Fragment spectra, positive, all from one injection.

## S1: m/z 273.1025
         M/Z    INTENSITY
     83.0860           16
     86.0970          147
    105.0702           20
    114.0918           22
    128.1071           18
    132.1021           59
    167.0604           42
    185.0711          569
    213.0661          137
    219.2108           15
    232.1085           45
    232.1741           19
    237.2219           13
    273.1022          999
[M+H]+ of C18H12N2O; best candidate, uncertain: phenyl(9H-pyrido[3,4-b]indol-1-yl)methanone, O=C(c1ccccc1)c1nccc2c1[nH]c1ccccc12. Confidence 0.65. Retention 6.5 min.
Candidates for C18H12N2O [M+H]+, with the chance of each: phenyl(9H-pyrido[3,4-b]indol-1-yl)methanone, O=C(c1ccccc1)c1nccc2c1[nH]c1ccccc12, p=0.65; something else, p=0.35
Annotated peaks: 273.1022 precursor; 185.0711 C11H9N2O+ (C7H4 lost); 167.0604 C11H7N2+ (C7H6O lost)

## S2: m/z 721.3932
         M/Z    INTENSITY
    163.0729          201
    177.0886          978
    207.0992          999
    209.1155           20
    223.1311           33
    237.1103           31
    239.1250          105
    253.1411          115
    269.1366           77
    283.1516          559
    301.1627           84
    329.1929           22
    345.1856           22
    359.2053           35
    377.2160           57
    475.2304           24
Ranked ion formulas (unconfirmed): C40H58NaO10+ 0.08. Retention 6.1 min.

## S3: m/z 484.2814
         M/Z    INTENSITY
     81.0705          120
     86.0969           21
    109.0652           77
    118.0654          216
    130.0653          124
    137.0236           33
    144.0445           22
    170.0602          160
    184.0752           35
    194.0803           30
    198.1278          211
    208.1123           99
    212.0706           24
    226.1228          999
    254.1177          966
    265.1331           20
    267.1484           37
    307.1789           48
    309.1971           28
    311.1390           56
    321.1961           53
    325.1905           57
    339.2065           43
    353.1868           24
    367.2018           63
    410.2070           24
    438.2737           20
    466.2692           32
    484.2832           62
C27H38N3O5+; most likely C27H37N3O5 as [M+H]+. No structure assigned. Confidence 0.87. Retention 6.2 min.
Annotated peaks: 484.2832 precursor; 367.2018 C22H27N2O3+ (C5H11NO2 lost); 339.2065 C21H27N2O2+ (C6H11NO3 lost); 325.1905 C20H25N2O2+ (C7H13NO3 lost); 321.1961 C21H25N2O+ (C6H13NO4 lost); 311.1390 C18H19N2O3+ (C9H19NO2 lost); 254.1177 C16H16NO2+; 226.1228 C15H16NO+; 208.1123 C15H14N+; 198.1278 C14H16N+; 170.0602 C11H8NO+; 130.0653 C9H8N+; 118.0654 C8H8N+; 109.0652 C7H9O+; 81.0705 C6H9+

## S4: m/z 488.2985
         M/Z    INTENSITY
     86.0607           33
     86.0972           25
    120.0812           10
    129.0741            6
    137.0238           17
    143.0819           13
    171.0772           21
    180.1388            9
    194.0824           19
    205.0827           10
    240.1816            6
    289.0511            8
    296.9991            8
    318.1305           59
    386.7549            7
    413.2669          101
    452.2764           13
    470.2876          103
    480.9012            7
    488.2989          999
[M+Na]+ of C26H43NO6; probably glycocholic acid, CC(CCC(=O)NCC(=O)O)C1CCC2C3C(O)CC4CC(O)CCC4(C)C3CC(O)C12C or a near isomer. Confidence 0.86. Retention 5.7 min.
Candidates for C26H43NO6 [M+Na]+, with the chance of each: CC(CCC(=O)NCC(=O)O)C1CCC2C3(O)CCC4CC(O)CCC4(C)C3CC(O)C12C, p=0.16; glycocholic acid, CC(CCC(=O)NCC(=O)O)C1CCC2C3C(O)CC4CC(O)CCC4(C)C3CC(O)C12C, p=0.13; CC(CCC(=O)NCC(=O)O)C1CCC2C3CC(O)C4CC(O)CCC4(C)C3CC(O)C12C, p=0.10; glycohyocholic acid, CC(CCC(=O)NCC(=O)O)C1CCC2C3C(O)C(O)C4CC(O)CCC4(C)C3CCC12C, p=0.05; something else, p=0.56
Annotated peaks: 488.2989 precursor; 470.2876 C26H41NNaO5+ (H2O lost); 413.2669 C24H38NaO4+ (C2H5NO2 lost); 318.1305 C15H21NNaO5+ (C11H22O lost); 205.0827 C10H14NaO3+; 194.0824 C10H12NO3+; 180.1388 C11H18NO+; 137.0238 C7H5O3+; 120.0812 C8H10N+; 86.0972 C5H12N+; 86.0607 C4H8NO+

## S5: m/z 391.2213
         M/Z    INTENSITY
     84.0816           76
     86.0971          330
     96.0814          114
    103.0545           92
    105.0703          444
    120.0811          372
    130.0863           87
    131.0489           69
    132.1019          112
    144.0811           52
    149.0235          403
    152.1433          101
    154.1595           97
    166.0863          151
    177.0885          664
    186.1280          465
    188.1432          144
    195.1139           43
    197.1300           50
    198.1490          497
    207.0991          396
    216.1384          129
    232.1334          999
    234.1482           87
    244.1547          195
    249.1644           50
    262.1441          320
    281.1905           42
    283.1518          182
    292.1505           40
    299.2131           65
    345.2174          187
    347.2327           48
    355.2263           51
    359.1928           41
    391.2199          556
Ranked ion formulas (unconfirmed): C19H32N2NaO5+ 0.13. By mass alone: 154.1595 C10H20N+, 152.1433 C10H18N+, 144.0811 C10H10N+, 120.0811 C8H10N+, 105.0703 C8H9+, 103.0545 C8H7+, 96.0814 C6H10N+, 86.0971 C5H12N+, 84.0816 C5H10N+. Retention 5.7 min.

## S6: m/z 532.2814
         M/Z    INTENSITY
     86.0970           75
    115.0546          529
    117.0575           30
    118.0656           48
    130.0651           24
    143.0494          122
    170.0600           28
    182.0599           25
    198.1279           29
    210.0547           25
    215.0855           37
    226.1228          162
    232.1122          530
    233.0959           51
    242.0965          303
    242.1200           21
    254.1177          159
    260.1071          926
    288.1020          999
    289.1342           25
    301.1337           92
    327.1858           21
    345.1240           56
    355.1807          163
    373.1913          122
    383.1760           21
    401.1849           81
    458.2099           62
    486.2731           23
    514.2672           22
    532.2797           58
Ion formula probably C31H38N3O5+. Confidence 0.59. Retention 6.3 min.
Annotated peaks: 532.2797 precursor; 401.1849 C25H25N2O3+ (C6H13NO2 lost); 373.1913 C24H25N2O2+ (C7H13NO3 lost); 355.1807 C24H23N2O+ (C7H15NO4 lost); 345.1240 C21H17N2O3+ (C10H21NO2 lost); 301.1337 C20H17N2O+; 288.1020 C19H14NO2+; 260.1071 C18H14NO+; 254.1177 C16H16NO2+; 242.0965 C18H12N+; 233.0959 C17H13O+; 232.1122 C17H14N+; 226.1228 C15H16NO+; 143.0494 C10H7O+; 118.0656 C8H8N+; 115.0546 C9H7+; 86.0970 C5H12N+

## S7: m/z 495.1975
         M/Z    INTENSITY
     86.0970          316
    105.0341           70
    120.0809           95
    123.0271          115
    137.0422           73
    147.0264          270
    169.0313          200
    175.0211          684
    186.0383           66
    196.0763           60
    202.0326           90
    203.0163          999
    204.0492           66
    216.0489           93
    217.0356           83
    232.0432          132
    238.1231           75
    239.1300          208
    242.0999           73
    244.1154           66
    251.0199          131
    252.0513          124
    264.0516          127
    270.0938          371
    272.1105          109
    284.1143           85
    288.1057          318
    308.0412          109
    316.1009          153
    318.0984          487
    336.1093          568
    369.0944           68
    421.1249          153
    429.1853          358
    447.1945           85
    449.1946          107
Ranked ion formulas (unconfirmed): C24H35N2O5S2+ 0.10. By mass alone: 120.0809 C8H10N+, 86.0970 C5H12N+. Retention 6.5 min.

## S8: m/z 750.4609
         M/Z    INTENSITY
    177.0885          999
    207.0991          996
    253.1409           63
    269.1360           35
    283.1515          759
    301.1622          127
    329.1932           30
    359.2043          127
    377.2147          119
Ranked ion formulas (unconfirmed): C35H69NNaO14+ 0.15. Retention 6.3 min.

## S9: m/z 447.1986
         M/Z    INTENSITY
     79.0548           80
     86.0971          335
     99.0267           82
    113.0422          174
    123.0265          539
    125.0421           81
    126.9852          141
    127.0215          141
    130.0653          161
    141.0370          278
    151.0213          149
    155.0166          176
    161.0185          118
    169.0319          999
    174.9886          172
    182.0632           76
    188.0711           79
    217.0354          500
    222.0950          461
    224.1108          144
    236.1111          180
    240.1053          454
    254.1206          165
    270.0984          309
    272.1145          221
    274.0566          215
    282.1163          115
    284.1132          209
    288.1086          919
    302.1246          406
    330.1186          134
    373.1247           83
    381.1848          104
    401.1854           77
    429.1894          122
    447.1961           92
Ranked ion formulas (unconfirmed): C20H35N2O5S2+ 0.13. Mass differences fit H2O to 429.1894. By mass alone: 130.0653 C9H8N+, 86.0971 C5H12N+, 79.0548 C6H7+. Retention 6.5 min.

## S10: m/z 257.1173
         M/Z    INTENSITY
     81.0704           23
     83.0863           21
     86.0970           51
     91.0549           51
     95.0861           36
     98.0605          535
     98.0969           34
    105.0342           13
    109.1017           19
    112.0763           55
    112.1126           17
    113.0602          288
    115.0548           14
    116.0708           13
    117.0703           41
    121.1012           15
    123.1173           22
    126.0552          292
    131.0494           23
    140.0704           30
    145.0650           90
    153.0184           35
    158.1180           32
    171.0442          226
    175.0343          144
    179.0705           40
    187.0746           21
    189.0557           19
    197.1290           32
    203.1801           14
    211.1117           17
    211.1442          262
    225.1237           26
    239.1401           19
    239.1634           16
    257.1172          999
C16H17O3+; most likely C16H16O3 as [M+H]+. No structure assigned. Retention 6.2 min.

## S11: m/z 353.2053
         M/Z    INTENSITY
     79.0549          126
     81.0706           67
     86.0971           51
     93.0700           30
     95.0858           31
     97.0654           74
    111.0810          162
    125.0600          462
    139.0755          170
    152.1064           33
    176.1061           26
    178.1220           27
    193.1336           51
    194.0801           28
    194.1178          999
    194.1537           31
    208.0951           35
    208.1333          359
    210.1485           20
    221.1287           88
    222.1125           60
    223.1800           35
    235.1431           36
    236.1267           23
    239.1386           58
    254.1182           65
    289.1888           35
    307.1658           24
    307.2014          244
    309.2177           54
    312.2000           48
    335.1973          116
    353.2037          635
By mass alone: 125.0600 C7H9O2+, 111.0810 C7H11O+, 97.0654 C6H9O+, 86.0971 C5H12N+, 81.0706 C6H9+, 79.0549 C6H7+. Retention 5.4 min.

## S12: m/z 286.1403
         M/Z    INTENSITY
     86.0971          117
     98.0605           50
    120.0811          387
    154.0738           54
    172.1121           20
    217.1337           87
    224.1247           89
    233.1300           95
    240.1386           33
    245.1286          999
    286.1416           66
Ion formula probably C15H21NNaO3+. This ion alone may not settle the call. Some main peaks are unassigned, so the spectrum may be mixed. Retention 5.9 min.

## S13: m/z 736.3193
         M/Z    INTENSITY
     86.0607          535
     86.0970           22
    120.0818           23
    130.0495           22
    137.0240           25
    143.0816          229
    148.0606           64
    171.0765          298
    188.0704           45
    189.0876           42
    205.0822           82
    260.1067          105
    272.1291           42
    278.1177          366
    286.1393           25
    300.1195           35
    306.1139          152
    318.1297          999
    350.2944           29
By mass alone: 171.0765 C7H11N2O3+, 143.0816 C6H11N2O2+, 86.0607 C4H8NO+. Retention 5.6 min.

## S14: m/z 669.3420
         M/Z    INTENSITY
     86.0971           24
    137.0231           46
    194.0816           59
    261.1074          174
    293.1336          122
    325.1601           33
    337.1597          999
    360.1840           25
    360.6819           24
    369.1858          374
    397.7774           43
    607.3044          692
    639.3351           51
Ranked ion formulas (unconfirmed): C33H53N2O10S+ 0.11. Retention 5.6 min.

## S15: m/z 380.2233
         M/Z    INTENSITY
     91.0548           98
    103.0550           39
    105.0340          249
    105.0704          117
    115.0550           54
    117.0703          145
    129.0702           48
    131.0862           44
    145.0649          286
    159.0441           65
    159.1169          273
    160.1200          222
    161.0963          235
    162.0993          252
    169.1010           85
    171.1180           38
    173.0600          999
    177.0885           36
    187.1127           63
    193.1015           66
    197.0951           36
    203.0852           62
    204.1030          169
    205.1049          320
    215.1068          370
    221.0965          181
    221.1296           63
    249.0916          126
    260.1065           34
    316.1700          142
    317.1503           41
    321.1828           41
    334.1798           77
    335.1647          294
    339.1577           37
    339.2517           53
Mass differences fit C2H7N to 335.1647. By mass alone: 169.1010 C13H13+, 159.1169 C12H15+, 117.0703 C9H9+, 115.0550 C9H7+, 105.0704 C8H9+, 91.0548 C7H7+. Retention 6.4 min.

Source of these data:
Sample origin: Alteromonas
Instrument: Q Exactive
Medium: iron-free medium
Genotype: wild type
Extract: PPL SPE, acidified to pH 2
Study: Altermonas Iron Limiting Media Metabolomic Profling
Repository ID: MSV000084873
